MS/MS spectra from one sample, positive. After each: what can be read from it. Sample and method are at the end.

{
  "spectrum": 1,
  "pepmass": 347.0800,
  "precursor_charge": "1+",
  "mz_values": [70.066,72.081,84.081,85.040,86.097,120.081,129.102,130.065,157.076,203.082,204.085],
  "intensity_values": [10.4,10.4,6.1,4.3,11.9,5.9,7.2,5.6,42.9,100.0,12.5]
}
Low-mass fragments fit 157.076 C10H9N2+, 130.065 C9H8N+, 120.081 C8H10N+, 86.097 C5H12N+, 84.081 C5H10N+, 72.081 C4H10N+, 70.066 C4H8N+. Ranked ion formulas (unconfirmed): C15H15N4O4S+, score 0.10. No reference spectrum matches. Retention 1.8 min.

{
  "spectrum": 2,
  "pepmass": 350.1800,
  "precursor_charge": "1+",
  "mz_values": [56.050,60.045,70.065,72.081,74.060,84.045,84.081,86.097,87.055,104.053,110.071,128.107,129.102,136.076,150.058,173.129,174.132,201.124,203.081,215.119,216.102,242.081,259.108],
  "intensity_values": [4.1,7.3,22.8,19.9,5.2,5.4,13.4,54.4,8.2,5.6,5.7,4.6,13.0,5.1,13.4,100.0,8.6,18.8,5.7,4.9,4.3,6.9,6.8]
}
Low-mass fragments fit 87.055 C3H7N2O+, 86.097 C5H12N+, 84.081 C5H10N+, 84.045 C4H6NO+, 74.060 C3H8NO+, 72.081 C4H10N+, 70.065 C4H8N+, 60.045 C2H6NO+. No confident formula. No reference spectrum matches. Retention 1.8 min.

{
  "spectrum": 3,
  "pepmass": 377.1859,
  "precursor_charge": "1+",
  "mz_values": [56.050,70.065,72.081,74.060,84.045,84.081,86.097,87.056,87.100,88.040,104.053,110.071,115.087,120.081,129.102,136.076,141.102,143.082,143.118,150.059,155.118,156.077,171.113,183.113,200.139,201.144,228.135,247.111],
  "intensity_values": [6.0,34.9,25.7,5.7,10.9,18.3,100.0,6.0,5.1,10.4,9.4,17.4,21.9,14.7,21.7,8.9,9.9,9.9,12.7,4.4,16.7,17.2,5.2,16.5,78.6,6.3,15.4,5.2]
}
[M+H]+ of C15H28N4O5S; a weak lead is Ile-Asn-Met, CCC(C)C(N)C(=O)NC(CC(N)=O)C(=O)NC(CCSC)C(=O)O or something close to it. (p = 0.52). Retention 1.8 min.
Annotated peaks: 56.050 C3H6N+ | 70.065 C4H8N+ | 72.081 C4H10N+ | 74.060 C3H8NO+ | 84.045 C4H6NO+ | 84.081 C5H10N+ | 86.097 C5H12N+ | 87.056 C3H7N2O+ | 88.040 C3H6NO2+ | 104.053 C4H10NS+ | 110.071 C5H8N3+ | 115.087 C5H11N2O+ | 120.081 C8H10N+ | 129.102 C6H13N2O+ | 136.076 C8H10NO+ | 141.102 C7H13N2O+ | 143.082 C6H11N2O2+ | 143.118 C7H15N2O+ | 150.059 C5H12NO2S+ | 155.118 C8H15N2O+ | 156.077 C6H10N3O2+ | 171.113 C8H15N2O2+ | 183.113 C9H15N2O2+ (loss of C6H14N2O3S) | 200.139 C9H18N3O2+ (loss of C6H11NO3S) | 228.135 C10H18N3O3+ (loss of C5H11NO2S) | 247.111 C10H19N2O3S+ (loss of C5H10N2O2)

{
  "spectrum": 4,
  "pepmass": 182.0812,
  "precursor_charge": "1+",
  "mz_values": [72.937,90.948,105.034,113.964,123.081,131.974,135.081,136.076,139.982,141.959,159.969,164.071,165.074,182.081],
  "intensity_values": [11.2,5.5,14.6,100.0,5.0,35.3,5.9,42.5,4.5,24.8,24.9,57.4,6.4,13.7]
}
Ion formula probably C9H12NO3+. Much of the strong signal is not assigned to this ion. Retention 1.8 min.

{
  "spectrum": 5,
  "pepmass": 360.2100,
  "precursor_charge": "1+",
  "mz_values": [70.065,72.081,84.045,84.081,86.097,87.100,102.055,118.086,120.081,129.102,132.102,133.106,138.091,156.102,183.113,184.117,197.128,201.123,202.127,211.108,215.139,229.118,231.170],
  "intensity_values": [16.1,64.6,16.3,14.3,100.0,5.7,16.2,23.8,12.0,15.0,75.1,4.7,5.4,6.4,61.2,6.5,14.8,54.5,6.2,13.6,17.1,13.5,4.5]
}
[M+H]+ of C16H29N3O6; a weak lead is Glu-Val-Leu, CC(C)CC(NC(=O)C(NC(=O)C(N)CCC(=O)O)C(C)C)C(=O)O or something close to it. (p = 0.52). Retention 1.8 min.
Ranked candidates for C16H29N3O6 [M+H]+: Glu-Val-Leu, CC(C)CC(NC(=O)C(NC(=O)C(N)CCC(=O)O)C(C)C)C(=O)O, p=0.36 | Glu-Val-Ile, CCC(C)C(NC(=O)C(NC(=O)C(N)CCC(=O)O)C(C)C)C(=O)O, p=0.05 | none of these, p=0.59
Annotated peaks: 70.065 C4H8N+ | 72.081 C4H10N+ | 84.045 C4H6NO+ | 84.081 C5H10N+ | 86.097 C5H12N+ | 102.055 C4H8NO2+ | 118.086 C5H12NO2+ | 120.081 C8H10N+ | 129.102 C6H13N2O+ | 132.102 C6H14NO2+ | 138.091 C8H12NO+ | 156.102 C8H14NO2+ | 183.113 C9H15N2O2+ (loss of C7H15NO4) | 197.128 C10H17N2O2+ (loss of C6H13NO4) | 201.123 C9H17N2O3+ (loss of C7H13NO3) | 211.108 C10H15N2O3+ (loss of C6H15NO3) | 215.139 C10H19N2O3+ (loss of C6H11NO3) | 229.118 C10H17N2O4+ (loss of C6H13NO2) | 231.170 C11H23N2O3+ (loss of C5H7NO3)

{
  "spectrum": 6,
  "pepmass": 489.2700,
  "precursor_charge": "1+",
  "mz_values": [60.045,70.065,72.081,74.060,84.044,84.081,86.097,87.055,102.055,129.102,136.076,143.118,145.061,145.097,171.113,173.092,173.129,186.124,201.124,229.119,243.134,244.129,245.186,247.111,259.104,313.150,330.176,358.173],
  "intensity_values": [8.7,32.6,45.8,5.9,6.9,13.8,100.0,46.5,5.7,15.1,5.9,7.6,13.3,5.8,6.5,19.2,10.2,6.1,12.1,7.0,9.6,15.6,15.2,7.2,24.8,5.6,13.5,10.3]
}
Low-mass fragments fit 143.118 C7H15N2O+, 102.055 C4H8NO2+, 87.055 C3H7N2O+, 86.097 C5H12N+, 84.081 C5H10N+, 84.044 C4H6NO+, 74.060 C3H8NO+, 72.081 C4H10N+, 70.065 C4H8N+, 60.045 C2H6NO+. No confident formula. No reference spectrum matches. Retention 1.8 min.

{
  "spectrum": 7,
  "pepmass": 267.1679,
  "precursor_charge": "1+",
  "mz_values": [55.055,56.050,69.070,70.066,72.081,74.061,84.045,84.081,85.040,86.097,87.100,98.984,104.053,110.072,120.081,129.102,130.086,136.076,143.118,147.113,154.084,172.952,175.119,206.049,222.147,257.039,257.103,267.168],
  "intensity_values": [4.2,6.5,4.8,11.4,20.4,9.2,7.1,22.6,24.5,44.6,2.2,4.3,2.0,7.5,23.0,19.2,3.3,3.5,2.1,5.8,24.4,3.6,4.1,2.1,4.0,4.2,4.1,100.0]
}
[M+Na]+ of C12H24N2O3; a weak lead is Leucylleucine, CC(C)CC(N)C(=O)NC(CC(C)C)C(=O)O or something close to it. (p = 0.57). Retention 1.8 min.
Ranked candidates for C12H24N2O3 [M+Na]+: Isoleucylisoleucine, CCC(C)C(N)C(=O)NC(C(=O)O)C(C)CC, p=0.06 | H-Ile-Leu-OH, CCC(C)C(N)C(=O)NC(CC(C)C)C(=O)O, p=0.04 | Leucylleucine, CC(C)CC(N)C(=O)NC(CC(C)C)C(=O)O, p=0.04 | none of these, p=0.86
Annotated peaks: 55.055 C4H7+ | 56.050 C3H6N+ | 69.070 C5H9+ (loss of C7H15N2NaO3) | 70.066 C4H8N+ (loss of C8H16NNaO3) | 72.081 C4H10N+ (loss of C8H14NNaO3) | 74.061 C3H8NO+ (loss of C9H16NNaO2) | 84.045 C4H6NO+ (loss of C8H18NNaO2) | 84.081 C5H10N+ (loss of C7H14NNaO3) | 85.040 C3H5N2O+ (loss of C9H19NaO2) | 86.097 C5H12N+ (loss of C7H12NNaO3) | 120.081 C8H10N+ (loss of C4H14NNaO3) | 129.102 C6H13N2O+ (loss of C6H11NaO2) | 130.086 C6H12NO2+ (loss of C6H12NNaO) | 136.076 C8H10NO+ (loss of C4H14NNaO2) | 143.118 C7H15N2O+ (loss of C5H9NaO2) | 147.113 C6H15N2O2+ (loss of C6H9NaO) | 154.084 C6H13NNaO2+ (loss of C6H11NO) | 222.147 C11H21NNaO2+ (loss of CH3NO) | 267.168 precursor

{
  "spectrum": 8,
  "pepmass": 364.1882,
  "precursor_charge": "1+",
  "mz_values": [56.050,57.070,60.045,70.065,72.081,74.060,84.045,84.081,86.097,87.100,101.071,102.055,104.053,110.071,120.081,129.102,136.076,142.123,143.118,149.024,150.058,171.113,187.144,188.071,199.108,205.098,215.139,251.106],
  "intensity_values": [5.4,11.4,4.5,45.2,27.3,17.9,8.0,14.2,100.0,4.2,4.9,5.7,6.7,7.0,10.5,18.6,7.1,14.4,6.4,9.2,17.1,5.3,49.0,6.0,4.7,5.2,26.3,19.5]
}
Ion formula probably C15H30N3O5S+. (p = 0.60). Retention 1.8 min.
Ranked candidates for C15H29N3O5S [M+H]+: Ile-Thr-Met, CCC(C)C(N)C(=O)NC(C(=O)NC(CCSC)C(=O)O)C(C)O, p=0.25 | Leu-Thr-Met, CSCCC(NC(=O)C(NC(=O)C(N)CC(C)C)C(C)O)C(=O)O, p=0.05 | none of these, p=0.70
Annotated peaks: 56.050 C3H6N+ | 57.070 C4H9+ | 60.045 C2H6NO+ | 70.065 C4H8N+ | 72.081 C4H10N+ | 74.060 C3H8NO+ | 84.045 C4H6NO+ | 84.081 C5H10N+ | 86.097 C5H12N+ | 101.071 C4H9N2O+ | 102.055 C4H8NO2+ | 104.053 C4H10NS+ | 110.071 C5H8N3+ | 120.081 C8H10N+ | 129.102 C6H13N2O+ | 136.076 C8H10NO+ | 142.123 C8H16NO+ | 143.118 C7H15N2O+ | 149.024 C8H5O3+ | 150.058 C5H12NO2S+ | 171.113 C8H15N2O2+ (loss of C7H15NO3S) | 187.144 C9H19N2O2+ (loss of C6H11NO3S) | 188.071 C11H10NO2+ (loss of C4H20N2O3S) | 199.108 C9H15N2O3+ (loss of C6H15NO2S) | 215.139 C10H19N2O3+ (loss of C5H11NO2S) | 251.106 C9H19N2O4S+ (loss of C6H11NO)

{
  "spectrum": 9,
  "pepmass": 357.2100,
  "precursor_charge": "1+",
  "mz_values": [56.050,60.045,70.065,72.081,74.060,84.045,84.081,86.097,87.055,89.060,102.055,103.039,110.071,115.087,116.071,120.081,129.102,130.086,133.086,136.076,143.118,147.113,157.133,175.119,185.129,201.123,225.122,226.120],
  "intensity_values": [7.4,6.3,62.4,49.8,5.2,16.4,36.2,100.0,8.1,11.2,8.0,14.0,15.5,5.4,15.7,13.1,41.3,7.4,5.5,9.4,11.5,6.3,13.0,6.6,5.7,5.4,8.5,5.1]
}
Low-mass fragments fit 120.081 C8H10N+, 116.071 C5H10NO2+, 115.087 C5H11N2O+, 103.039 C4H7O3+, 102.055 C4H8NO2+, 89.060 C4H9O2+, 87.055 C3H7N2O+, 86.097 C5H12N+, 84.081 C5H10N+, 84.045 C4H6NO+, 74.060 C3H8NO+, 72.081 C4H10N+, 70.065 C4H8N+, 60.045 C2H6NO+, 56.050 C3H6N+. No confident formula. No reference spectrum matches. Retention 1.9 min.

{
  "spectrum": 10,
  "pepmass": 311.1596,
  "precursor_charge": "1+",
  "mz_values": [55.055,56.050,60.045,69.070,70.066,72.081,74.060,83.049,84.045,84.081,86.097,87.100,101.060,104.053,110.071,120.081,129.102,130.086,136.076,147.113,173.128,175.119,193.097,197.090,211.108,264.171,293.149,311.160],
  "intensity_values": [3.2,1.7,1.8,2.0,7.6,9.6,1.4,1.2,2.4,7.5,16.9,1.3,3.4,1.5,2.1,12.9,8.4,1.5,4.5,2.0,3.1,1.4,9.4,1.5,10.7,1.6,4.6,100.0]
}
Ion formula probably C15H23N2O5+. This scan alone may not settle the call. (p = 0.79). Retention 1.9 min.
Annotated peaks: 55.055 C4H7+ | 56.050 C3H6N+ | 60.045 C2H6NO+ | 69.070 C5H9+ | 70.066 C4H8N+ | 72.081 C4H10N+ | 74.060 C3H8NO+ | 83.049 C5H7O+ | 84.045 C4H6NO+ | 84.081 C5H10N+ | 86.097 C5H12N+ | 101.060 C5H9O2+ | 120.081 C8H10N+ (loss of C7H13NO5) | 129.102 C6H13N2O+ (loss of C9H10O4) | 130.086 C6H12NO2+ (loss of C9H11NO3) | 136.076 C8H10NO+ (loss of C7H13NO4) | 147.113 C6H15N2O2+ (loss of C9H8O3) | 173.128 C8H17N2O2+ (loss of C7H6O3) | 193.097 C10H13N2O2+ (loss of C5H10O3) | 211.108 C10H15N2O3+ (loss of C5H8O2) | 293.149 C15H21N2O4+ (loss of H2O) | 311.160 precursor

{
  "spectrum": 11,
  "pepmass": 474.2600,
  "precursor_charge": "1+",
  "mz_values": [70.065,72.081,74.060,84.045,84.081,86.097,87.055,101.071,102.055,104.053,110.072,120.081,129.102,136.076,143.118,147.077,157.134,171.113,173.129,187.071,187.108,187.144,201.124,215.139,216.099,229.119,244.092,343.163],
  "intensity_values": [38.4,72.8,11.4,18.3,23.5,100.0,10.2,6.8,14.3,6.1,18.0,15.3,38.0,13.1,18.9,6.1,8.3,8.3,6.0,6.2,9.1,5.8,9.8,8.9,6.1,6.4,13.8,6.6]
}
Low-mass fragments fit 157.134 C8H17N2O+, 120.081 C8H10N+, 102.055 C4H8NO2+, 101.071 C4H9N2O+, 87.055 C3H7N2O+, 86.097 C5H12N+, 84.081 C5H10N+, 84.045 C4H6NO+, 74.060 C3H8NO+, 72.081 C4H10N+, 70.065 C4H8N+. Ranked ion formulas (unconfirmed): C25H36N3O6+, score 0.18. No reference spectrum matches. Retention 1.9 min.

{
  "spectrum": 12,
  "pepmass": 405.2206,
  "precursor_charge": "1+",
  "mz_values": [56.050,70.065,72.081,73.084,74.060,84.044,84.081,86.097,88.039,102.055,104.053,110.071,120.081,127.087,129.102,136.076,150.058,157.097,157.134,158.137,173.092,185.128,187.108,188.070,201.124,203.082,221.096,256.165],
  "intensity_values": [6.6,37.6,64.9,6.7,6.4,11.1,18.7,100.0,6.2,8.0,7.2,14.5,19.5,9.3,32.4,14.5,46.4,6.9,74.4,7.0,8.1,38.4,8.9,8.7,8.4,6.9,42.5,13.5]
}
Low-mass fragments fit 173.092 C7H13N2O3+, 120.081 C8H10N+, 102.055 C4H8NO2+, 88.039 C3H6NO2+, 86.097 C5H12N+, 84.081 C5H10N+, 84.044 C4H6NO+, 74.060 C3H8NO+, 72.081 C4H10N+, 70.065 C4H8N+, 56.050 C3H6N+. Ranked ion formulas (unconfirmed): C22H33N2O3S+, score 0.25. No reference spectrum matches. Retention 1.9 min.

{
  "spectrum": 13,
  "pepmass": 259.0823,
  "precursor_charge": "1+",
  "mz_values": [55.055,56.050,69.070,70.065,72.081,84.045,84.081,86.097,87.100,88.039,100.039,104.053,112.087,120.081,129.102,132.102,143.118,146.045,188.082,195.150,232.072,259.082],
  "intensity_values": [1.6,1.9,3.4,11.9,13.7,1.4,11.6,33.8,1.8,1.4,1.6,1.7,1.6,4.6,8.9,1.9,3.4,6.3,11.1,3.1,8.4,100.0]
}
Ion formula probably C12H11N4O3+. This scan alone may not settle the call. Retention 2.0 min.

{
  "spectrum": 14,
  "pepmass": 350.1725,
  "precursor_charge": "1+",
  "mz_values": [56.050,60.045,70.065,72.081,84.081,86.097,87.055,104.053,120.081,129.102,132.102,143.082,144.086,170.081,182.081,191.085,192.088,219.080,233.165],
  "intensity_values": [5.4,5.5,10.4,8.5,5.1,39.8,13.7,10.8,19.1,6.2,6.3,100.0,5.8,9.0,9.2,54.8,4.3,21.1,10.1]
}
Likely formula C14H27N3O5S ([M+H]+, ion C14H28N3O5S+). This scan alone may not settle the call. (p = 0.72). Retention 2.0 min.
Ranked candidates for C14H27N3O5S [M+H]+: Ser-Met-Leu, CSCCC(NC(=O)C(N)CO)C(=O)NC(CC(C)C)C(=O)O, p=0.14 | Ser-Met-Ile, CCC(C)C(NC(=O)C(CCSC)NC(=O)C(N)CO)C(=O)O, p=0.07 | none of these, p=0.79
Annotated peaks: 56.050 C3H6N+ | 60.045 C2H6NO+ | 70.065 C4H8N+ | 72.081 C4H10N+ | 84.081 C5H10N+ | 86.097 C5H12N+ | 87.055 C3H7N2O+ | 104.053 C4H10NS+ | 120.081 C8H10N+ | 129.102 C6H13N2O+ | 132.102 C6H14NO2+ | 143.082 C6H11N2O2+ | 170.081 C8H12NO3+ (loss of C6H16N2O2S) | 182.081 C9H12NO3+ (loss of C5H16N2O2S) | 191.085 C7H15N2O2S+ (loss of C7H13NO3) | 219.080 C8H15N2O3S+ (loss of C6H13NO2)

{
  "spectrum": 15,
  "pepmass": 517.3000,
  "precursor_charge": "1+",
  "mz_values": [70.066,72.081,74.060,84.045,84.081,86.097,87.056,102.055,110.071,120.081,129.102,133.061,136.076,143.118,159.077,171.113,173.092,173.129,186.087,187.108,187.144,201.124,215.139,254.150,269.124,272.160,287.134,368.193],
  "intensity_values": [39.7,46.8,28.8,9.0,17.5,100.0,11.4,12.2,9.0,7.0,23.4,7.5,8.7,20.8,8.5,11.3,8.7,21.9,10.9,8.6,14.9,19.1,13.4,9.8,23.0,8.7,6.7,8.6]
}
Low-mass fragments fit 173.092 C7H13N2O3+, 120.081 C8H10N+, 102.055 C4H8NO2+, 87.056 C3H7N2O+, 86.097 C5H12N+, 84.081 C5H10N+, 84.045 C4H6NO+, 74.060 C3H8NO+, 72.081 C4H10N+, 70.066 C4H8N+. No confident formula. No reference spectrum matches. Retention 2.0 min.

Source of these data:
Sample origin: Rattus norvegicus
Instrument: Q Exactive
Preparation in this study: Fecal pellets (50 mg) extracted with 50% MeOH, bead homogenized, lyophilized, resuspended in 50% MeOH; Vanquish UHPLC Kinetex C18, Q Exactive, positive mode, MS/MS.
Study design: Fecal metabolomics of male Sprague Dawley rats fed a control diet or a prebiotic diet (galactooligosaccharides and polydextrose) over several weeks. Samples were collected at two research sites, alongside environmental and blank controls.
Run details: material: feces
Data set: ONR RatStudy
